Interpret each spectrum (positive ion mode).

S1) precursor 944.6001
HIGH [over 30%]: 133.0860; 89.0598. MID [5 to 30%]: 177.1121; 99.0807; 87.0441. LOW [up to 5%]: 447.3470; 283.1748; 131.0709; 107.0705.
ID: Fragments with one fitting formula: 133.0860 C6H13O3+, 99.0807 C6H11O+, 89.0598 C4H9O2+, 87.0441 C4H7O2+. Commonly read as 133.0860 (polyethylene glycol unit), 89.0598 (polyethylene glycol unit), though other structures fit. RT = 380 s

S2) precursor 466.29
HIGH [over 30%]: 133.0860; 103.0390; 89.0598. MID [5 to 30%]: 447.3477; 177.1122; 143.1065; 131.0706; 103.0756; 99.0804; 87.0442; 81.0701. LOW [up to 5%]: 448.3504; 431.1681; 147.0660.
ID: Fragments with one fitting formula: 143.1065 C8H15O2+, 133.0860 C6H13O3+, 131.0706 C6H11O3+, 103.0756 C5H11O2+, 103.0390 C4H7O3+, 99.0804 C6H11O+, 89.0598 C4H9O2+, 87.0442 C4H7O2+, 81.0701 C6H9+. Commonly read as 133.0860 (polyethylene glycol unit), 89.0598 (polyethylene glycol unit), though other structures fit. RT = 380 s

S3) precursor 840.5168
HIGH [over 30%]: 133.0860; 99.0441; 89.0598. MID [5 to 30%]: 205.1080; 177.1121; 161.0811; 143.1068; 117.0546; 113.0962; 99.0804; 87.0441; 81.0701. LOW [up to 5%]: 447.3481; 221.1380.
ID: Fragments with one fitting formula: 161.0811 C7H13O4+, 143.1068 C8H15O2+, 133.0860 C6H13O3+, 117.0546 C5H9O3+, 113.0962 C7H13O+, 99.0804 C6H11O+, 99.0441 C5H7O2+, 89.0598 C4H9O2+, 87.0441 C4H7O2+, 81.0701 C6H9+. Commonly read as 133.0860 (polyethylene glycol unit), 89.0598 (polyethylene glycol unit), though other structures fit. RT = 381 s

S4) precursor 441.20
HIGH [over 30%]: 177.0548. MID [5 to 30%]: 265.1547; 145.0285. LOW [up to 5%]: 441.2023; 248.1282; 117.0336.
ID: Unknown. RT = 384 s

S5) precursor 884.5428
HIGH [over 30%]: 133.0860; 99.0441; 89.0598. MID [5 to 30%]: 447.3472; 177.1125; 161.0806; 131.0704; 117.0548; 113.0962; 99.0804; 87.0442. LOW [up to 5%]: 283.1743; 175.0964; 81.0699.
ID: Fragments with one fitting formula: 133.0860 C6H13O3+, 131.0704 C6H11O3+, 117.0548 C5H9O3+, 113.0962 C7H13O+, 99.0804 C6H11O+, 99.0441 C5H7O2+, 89.0598 C4H9O2+, 87.0442 C4H7O2+. Commonly read as 133.0860 (polyethylene glycol unit), 89.0598 (polyethylene glycol unit), though other structures fit. RT = 384 s

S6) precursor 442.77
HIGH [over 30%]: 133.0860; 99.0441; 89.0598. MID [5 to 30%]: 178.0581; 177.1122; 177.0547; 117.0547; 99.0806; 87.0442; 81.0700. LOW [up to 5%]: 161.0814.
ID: Fragments with one fitting formula: 133.0860 C6H13O3+, 117.0547 C5H9O3+, 99.0806 C6H11O+, 99.0441 C5H7O2+, 89.0598 C4H9O2+, 87.0442 C4H7O2+, 81.0700 C6H9+. Commonly read as 133.0860 (polyethylene glycol unit), 89.0598 (polyethylene glycol unit), though other structures fit. RT = 385 s

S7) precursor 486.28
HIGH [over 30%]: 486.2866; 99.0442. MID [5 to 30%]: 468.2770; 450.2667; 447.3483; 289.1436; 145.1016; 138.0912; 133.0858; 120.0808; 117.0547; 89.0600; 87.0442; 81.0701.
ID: Fragments with one fitting formula: 145.1016 C11H13+, 138.0912 C8H12NO+, 133.0858 C6H13O3+, 120.0808 C8H10N+, 117.0547 C5H9O3+, 99.0442 C5H7O2+, 89.0600 C4H9O2+, 87.0442 C4H7O2+, 81.0701 C6H9+. Commonly read as 133.0858 (polyethylene glycol unit), 120.0808 (phenylalanine immonium), 89.0600 (polyethylene glycol unit), though other structures fit. RT = 388 s

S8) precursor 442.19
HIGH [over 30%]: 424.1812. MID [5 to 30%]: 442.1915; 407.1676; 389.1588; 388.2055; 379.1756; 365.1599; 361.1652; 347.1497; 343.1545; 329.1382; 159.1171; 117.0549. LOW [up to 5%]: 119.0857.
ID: Fragments with one fitting formula: 159.1171 C12H15+, 117.0549 C5H9O3+. RT = 394 s

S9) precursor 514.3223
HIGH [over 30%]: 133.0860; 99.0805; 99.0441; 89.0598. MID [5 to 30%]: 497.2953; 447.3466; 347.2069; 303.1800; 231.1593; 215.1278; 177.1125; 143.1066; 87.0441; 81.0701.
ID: Fragments with one fitting formula: 143.1066 C8H15O2+, 133.0860 C6H13O3+, 99.0805 C6H11O+, 99.0441 C5H7O2+, 89.0598 C4H9O2+, 87.0441 C4H7O2+, 81.0701 C6H9+. Commonly read as 133.0860 (polyethylene glycol unit), 89.0598 (polyethylene glycol unit), though other structures fit. RT = 394 s

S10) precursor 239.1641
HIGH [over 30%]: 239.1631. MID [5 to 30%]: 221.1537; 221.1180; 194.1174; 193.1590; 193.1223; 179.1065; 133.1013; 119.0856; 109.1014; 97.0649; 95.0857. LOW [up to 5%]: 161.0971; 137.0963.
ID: Fragments with one fitting formula: 137.0963 C9H13O+, 133.1013 C10H13+, 119.0856 C9H11+, 109.1014 C8H13+, 97.0649 C6H9O+, 95.0857 C7H11+. RT = 398 s

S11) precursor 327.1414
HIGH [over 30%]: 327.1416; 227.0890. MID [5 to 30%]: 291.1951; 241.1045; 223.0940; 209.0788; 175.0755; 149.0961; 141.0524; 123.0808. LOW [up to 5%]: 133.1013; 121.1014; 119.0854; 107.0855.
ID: Fragments with one fitting formula: 149.0961 C10H13O+, 133.1013 C10H13+, 123.0808 C8H11O+, 121.1014 C9H13+, 119.0854 C9H11+, 107.0855 C8H11+. RT = 400 s

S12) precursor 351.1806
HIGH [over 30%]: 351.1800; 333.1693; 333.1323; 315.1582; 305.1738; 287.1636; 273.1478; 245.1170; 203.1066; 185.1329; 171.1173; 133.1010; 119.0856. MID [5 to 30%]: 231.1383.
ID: Fragments with one fitting formula: 171.1173 C13H15+, 133.1010 C10H13+, 119.0856 C9H11+. RT = 402 s

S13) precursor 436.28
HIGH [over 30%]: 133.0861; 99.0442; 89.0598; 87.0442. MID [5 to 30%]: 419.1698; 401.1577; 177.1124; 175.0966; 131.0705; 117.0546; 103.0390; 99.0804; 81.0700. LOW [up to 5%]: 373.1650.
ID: Fragments with one fitting formula: 133.0861 C6H13O3+, 131.0705 C6H11O3+, 117.0546 C5H9O3+, 103.0390 C4H7O3+, 99.0804 C6H11O+, 99.0442 C5H7O2+, 89.0598 C4H9O2+, 87.0442 C4H7O2+, 81.0700 C6H9+. Commonly read as 133.0861 (polyethylene glycol unit), 89.0598 (polyethylene glycol unit), though other structures fit. RT = 411 s

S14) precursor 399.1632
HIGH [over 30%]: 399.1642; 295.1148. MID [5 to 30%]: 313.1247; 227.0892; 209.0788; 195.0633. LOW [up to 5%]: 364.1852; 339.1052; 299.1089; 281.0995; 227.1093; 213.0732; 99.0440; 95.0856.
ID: Fragments with one fitting formula: 99.0440 C5H7O2+, 95.0856 C7H11+. RT = 418 s

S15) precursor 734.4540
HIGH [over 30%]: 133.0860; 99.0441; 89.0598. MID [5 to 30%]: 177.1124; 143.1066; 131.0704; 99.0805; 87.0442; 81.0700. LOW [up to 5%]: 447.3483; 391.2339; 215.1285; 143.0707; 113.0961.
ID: Fragments with one fitting formula: 143.1066 C8H15O2+, 133.0860 C6H13O3+, 131.0704 C6H11O3+, 99.0805 C6H11O+, 99.0441 C5H7O2+, 89.0598 C4H9O2+, 87.0442 C4H7O2+, 81.0700 C6H9+. Commonly read as 133.0860 (polyethylene glycol unit), 89.0598 (polyethylene glycol unit), though other structures fit. RT = 421 s

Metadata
Source given for the study: environmental samples
Instrument: Q Exactive
Study design: Coral reef dissolved organic matter was extracted from incubation experiments in Hawaii and analysed by untargeted LC-MS/MS. The design likely compares incubations with different benthic organisms and water sources.
Preparation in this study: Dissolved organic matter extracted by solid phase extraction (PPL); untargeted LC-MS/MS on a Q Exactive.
Run details: setting: coral reef incubation experiment; extract: solid phase extraction PPL; material: coral reef dissolved organic matter (PPL extract)
Project: Coral reef DOM - REACTOME Hawaii 2017
MassIVE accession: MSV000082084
